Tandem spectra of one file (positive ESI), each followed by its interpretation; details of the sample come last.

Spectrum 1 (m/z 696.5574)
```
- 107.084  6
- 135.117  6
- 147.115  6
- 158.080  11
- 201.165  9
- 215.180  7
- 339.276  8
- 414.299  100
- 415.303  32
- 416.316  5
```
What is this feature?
Tentative composition C44H74NO5+. Estimated probability 0.88. tR 523 s.
Assigned peaks: m/z 135.117 C10H15+ | m/z 158.080 C7H12NO3+ | m/z 414.299 C26H40NO3+

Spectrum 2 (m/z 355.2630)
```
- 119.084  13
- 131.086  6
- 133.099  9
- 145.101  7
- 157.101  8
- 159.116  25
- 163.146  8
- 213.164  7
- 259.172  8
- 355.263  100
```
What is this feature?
Composition C24H35O2+; not identified further. tR 525 s.

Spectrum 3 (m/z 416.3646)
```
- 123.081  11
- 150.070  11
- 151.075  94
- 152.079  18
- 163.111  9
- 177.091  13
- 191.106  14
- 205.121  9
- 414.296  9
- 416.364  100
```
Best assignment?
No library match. Formula candidates: C24H51NO2P+ (score 0.10, explains 50%). Small ions: 163.111 C11H15O+, 151.075 C9H11O2+. tR 532 s.

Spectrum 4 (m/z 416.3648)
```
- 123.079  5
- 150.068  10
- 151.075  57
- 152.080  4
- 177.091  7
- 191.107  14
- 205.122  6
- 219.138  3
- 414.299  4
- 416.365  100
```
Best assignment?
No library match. Formula candidates: C24H51NO2P+ (score 0.11, explains 47%). Small ions: 151.075 C9H11O2+. tR 533 s.

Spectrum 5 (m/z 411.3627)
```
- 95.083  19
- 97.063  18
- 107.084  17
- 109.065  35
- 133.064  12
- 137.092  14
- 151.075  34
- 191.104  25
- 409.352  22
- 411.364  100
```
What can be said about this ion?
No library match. Formula: undetermined. Small ions: 151.075 C9H11O2+, 107.084 C8H11+. tR 533 s.

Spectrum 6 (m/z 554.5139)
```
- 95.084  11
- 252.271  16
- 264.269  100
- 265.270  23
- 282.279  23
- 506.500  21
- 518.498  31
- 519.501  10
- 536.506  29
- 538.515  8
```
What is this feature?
Composition C34H68NO4+; not identified further. This scan alone may not settle the call. tR 534 s.

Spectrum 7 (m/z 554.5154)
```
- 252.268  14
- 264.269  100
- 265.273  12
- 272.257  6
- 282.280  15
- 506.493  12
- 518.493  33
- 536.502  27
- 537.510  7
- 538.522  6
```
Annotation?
Composition C34H68NO4+; not identified further. This scan alone may not settle the call. tR 534 s.

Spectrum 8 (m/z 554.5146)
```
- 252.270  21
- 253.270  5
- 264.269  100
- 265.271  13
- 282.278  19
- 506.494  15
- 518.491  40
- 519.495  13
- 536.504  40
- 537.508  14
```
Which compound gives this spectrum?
Composition C34H68NO4+; not identified further. This scan alone may not settle the call. tR 535 s.

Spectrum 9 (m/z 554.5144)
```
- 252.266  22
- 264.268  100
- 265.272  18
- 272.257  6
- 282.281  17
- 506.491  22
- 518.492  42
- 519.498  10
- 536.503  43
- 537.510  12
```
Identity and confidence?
Composition C34H68NO4+; not identified further. tR 536 s.

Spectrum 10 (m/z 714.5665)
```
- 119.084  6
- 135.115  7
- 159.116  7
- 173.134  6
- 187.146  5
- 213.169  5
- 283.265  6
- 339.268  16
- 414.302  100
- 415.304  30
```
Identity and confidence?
Tentative composition C44H76NO6+. This ion alone may not settle the call. tR 536 s.

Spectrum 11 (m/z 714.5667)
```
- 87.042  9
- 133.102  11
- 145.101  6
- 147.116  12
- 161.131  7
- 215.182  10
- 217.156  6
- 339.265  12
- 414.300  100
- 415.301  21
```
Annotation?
Ion C44H76NO6+, likely [M+H]+ of C44H75NO6; structure open. Likely class: Steroids and steroid derivatives. Estimated probability 0.89. tR 538 s.
Possible structures for C44H75NO6 [M+H]+ (probability): CCCCCCCCC=CCCCCCCCC(=O)OC1CCC2(C)C(CCC3C2CC(O)C2(C)C(C(C)CCC(=O)NCC(=O)O)CCC32)C1 (in silico): 10% | CCCCCCCCC=CCCCCCCCC(=O)OC1CC2C(CCC3CC(O)CCC32C)C2CCC(C(C)CCC(=O)NCC(=O)O)C12C (in silico): 3% | other: 87%
Assigned peaks: m/z 145.101 C11H13+ | m/z 147.116 C11H15+ | m/z 161.131 C12H17+ | m/z 339.265 C24H35O+ | m/z 414.300 C26H40NO3+

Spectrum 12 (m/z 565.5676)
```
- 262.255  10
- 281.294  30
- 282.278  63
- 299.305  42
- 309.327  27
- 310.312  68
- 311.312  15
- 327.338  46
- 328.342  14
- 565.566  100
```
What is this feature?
Tentative composition C36H73N2O2+. This scan alone may not settle the call. tR 541 s.

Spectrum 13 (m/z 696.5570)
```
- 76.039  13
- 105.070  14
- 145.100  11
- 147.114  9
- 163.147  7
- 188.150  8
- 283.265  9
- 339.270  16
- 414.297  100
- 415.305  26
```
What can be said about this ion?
Tentative composition C44H74NO5+. Estimated probability 0.56. tR 542 s.
Assigned peaks: m/z 105.070 C8H9+ | m/z 145.100 C11H13+ | m/z 163.147 C12H19+ | m/z 414.297 C26H40NO3+ | m/z 415.305 C26H41NO3+•

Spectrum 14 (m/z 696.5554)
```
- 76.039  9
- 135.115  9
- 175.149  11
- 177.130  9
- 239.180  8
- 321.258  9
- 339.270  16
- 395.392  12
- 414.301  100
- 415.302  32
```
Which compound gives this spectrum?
Tentative composition C44H74NO5+. This scan alone may not settle the call. tR 543 s.

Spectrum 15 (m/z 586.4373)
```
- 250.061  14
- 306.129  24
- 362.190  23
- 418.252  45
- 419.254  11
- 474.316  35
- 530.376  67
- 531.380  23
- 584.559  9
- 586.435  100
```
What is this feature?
Tentative composition C36H61NO3P+. This scan alone may not settle the call. tR 543 s.

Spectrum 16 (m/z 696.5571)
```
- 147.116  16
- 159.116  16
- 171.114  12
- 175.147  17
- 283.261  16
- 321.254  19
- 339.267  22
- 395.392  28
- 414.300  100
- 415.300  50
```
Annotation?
Tentative composition C44H74NO5+. tR 544 s.

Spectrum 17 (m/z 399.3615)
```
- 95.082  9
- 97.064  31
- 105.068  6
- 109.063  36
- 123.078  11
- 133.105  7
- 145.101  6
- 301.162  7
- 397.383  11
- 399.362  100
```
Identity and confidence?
Ion C28H47O+, likely [M+H]+ of C28H46O; structure open. tR 544 s.

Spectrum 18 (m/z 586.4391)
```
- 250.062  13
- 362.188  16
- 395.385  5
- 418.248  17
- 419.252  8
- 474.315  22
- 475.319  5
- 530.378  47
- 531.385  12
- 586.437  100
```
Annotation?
Tentative composition C36H61NO3P+. This scan alone may not settle the call. tR 545 s.

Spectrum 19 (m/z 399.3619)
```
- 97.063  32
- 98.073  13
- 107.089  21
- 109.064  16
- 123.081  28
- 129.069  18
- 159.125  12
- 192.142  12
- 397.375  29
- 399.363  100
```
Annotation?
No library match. Formula: undetermined. Small ions: 129.069 C10H9+. tR 546 s.

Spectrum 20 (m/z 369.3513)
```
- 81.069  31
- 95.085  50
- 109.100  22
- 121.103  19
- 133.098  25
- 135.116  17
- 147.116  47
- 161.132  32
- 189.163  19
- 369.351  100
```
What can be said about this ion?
Composition C27H45+; not identified further. tR 548 s.

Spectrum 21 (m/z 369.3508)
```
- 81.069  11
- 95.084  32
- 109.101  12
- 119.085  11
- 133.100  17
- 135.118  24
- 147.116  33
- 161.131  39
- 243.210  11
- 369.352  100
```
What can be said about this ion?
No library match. Formula: undetermined. Small ions: 161.131 C12H17+, 147.116 C11H15+, 133.100 C10H13+, 119.085 C9H11+, 81.069 C6H9+. tR 548 s.

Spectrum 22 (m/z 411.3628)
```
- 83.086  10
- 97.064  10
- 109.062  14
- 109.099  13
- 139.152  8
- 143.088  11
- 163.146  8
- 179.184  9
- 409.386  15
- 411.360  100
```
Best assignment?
Tentative composition C29H47O+. This scan alone may not settle the call. tR 549 s.

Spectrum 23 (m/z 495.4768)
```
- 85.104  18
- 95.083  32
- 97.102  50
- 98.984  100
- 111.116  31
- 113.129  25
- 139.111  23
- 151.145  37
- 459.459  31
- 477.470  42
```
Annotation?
Tentative composition C32H63O3+. Much of the strong signal is not assigned to this ion. tR 550 s.

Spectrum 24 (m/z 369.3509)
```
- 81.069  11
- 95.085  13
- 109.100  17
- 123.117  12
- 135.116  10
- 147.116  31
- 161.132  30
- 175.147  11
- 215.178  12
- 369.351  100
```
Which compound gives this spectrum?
[M+H-2H2O]+ of C27H48O2; a weak lead is 5-beta-cholestan-3-beta,6-beta-diol, CC(C)CCCC(C)C1CCC2C3CC(O)C4CC(O)CCC4(C)C3CCC12C or something close to it. Estimated probability 0.67. tR 550 s.
Possible structures (probability): Cholesterol, CC(C)CCCC(C)C1CCC2C3CC=C4CC(O)CCC4(C)C3CCC12C as [M+H-H2O]+: 30% | 5-beta-cholestan-3-beta,6-beta-diol, CC(C)CCCC(C)C1CCC2C3CC(O)C4CC(O)CCC4(C)C3CCC12C as [M+H-2H2O]+: 5% | other: 65%
Assigned peaks: m/z 81.069 C6H9+ | m/z 95.085 C7H11+ | m/z 109.100 C8H13+ | m/z 135.116 C10H15+ | m/z 147.116 C11H15+ | m/z 161.132 C12H17+ | m/z 175.147 C13H19+ | m/z 215.178 C16H23+ | m/z 369.351 C27H45+ precursor

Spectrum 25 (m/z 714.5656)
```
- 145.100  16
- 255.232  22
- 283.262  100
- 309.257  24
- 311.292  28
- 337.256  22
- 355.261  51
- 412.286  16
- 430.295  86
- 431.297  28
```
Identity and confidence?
Tentative composition C44H76NO6+. Estimated probability 0.85. tR 550 s.
Assigned peaks: m/z 145.100 C11H13+ | m/z 283.262 C18H35O2+ | m/z 309.257 C23H33+ | m/z 311.292 C20H39O2+ | m/z 337.256 C17H37O6+ | m/z 355.261 C24H35O2+

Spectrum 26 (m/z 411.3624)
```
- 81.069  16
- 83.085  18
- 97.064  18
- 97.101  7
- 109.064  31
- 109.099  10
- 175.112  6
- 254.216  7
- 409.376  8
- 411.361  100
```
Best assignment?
Tentative composition C29H47O+. tR 550 s.

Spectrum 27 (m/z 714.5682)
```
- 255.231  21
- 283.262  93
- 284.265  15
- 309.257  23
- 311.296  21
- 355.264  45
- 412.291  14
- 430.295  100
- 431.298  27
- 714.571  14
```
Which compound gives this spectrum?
Tentative composition C44H76NO6+. This scan alone may not settle the call. tR 551 s.

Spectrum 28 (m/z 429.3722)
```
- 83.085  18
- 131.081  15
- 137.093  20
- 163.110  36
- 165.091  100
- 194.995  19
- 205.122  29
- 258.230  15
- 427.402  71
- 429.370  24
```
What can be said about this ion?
Composition C29H49O2+; not identified further. Much of the strong signal is not assigned to this ion. tR 551 s.

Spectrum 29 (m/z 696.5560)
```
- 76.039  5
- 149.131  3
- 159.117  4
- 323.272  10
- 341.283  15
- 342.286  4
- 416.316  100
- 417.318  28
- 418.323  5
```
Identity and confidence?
Composition C44H74NO5+; not identified further. This scan alone may not settle the call. tR 552 s.

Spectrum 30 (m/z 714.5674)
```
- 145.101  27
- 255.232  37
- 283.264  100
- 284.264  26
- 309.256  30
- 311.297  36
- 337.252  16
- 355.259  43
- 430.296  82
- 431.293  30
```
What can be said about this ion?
Tentative composition C44H76NO6+. This scan alone may not settle the call. tR 552 s.

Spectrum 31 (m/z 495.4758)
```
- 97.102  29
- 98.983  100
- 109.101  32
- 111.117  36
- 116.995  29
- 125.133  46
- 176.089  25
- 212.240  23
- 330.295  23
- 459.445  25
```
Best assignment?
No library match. Formula: undetermined. Small ions: 109.101 C8H13+. tR 552 s.

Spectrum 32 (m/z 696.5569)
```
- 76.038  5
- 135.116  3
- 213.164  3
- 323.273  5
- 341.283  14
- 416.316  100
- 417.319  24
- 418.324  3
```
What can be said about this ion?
Tentative composition C44H74NO5+. This scan alone may not settle the call. tR 553 s.

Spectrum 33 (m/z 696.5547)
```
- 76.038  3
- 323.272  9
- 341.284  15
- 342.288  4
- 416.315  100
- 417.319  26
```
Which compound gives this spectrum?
Composition C44H74NO5+; not identified further. tR 554 s.

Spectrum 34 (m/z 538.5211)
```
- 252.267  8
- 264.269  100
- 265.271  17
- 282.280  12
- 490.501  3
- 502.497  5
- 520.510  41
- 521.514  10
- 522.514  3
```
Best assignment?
Tentative composition C34H68NO3+. This scan alone may not settle the call. tR 557 s.

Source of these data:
Organism or sample type: Homo sapiens
MS platform: maXis
Preparation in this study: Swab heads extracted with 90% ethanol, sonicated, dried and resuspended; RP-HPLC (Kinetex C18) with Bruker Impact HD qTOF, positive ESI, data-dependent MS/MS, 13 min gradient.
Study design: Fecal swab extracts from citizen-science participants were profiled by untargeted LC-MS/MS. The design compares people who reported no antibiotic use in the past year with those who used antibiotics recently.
Material: feces (swab extract)
Extract: 90% ethanol
Method: RP C18 LC-MS/MS positive, maXis qTOF
Data set: AMG 500 antibiotics 09222016
